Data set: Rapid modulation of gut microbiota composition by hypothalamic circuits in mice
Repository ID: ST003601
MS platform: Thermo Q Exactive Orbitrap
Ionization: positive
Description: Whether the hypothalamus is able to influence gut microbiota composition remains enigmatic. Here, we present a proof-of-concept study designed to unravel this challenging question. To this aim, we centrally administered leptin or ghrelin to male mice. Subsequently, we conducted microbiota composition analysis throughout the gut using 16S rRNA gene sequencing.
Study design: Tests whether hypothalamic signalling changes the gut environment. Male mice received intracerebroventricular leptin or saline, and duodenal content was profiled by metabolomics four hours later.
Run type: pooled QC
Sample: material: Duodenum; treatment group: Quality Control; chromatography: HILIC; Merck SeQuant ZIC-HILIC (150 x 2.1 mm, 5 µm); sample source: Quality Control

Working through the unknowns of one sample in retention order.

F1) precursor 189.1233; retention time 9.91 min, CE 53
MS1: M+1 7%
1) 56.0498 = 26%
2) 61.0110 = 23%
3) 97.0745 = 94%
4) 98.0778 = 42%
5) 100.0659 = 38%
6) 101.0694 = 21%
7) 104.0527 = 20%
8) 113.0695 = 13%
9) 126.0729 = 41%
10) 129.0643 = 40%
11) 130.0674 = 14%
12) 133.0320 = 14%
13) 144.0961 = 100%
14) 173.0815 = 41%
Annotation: Ion formula C8H17N2O3+; adduct and structure open. A better scan would help confirm this. Much of the strong signal is not assigned to this ion.

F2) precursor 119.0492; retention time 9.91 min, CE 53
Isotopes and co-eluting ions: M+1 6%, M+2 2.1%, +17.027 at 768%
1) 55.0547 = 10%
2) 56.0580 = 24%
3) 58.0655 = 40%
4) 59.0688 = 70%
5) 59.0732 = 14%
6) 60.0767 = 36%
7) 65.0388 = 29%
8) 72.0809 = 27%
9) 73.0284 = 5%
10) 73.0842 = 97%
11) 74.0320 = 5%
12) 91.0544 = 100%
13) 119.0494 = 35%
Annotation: Ion formula C8H7O+; adduct and structure open. A better scan would help confirm this.

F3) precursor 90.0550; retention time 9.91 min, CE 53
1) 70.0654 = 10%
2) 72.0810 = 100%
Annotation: Ion formula C3H8NO2+; adduct and structure open. Much of the strong signal is not assigned to this ion. The spectrum may be mixed.
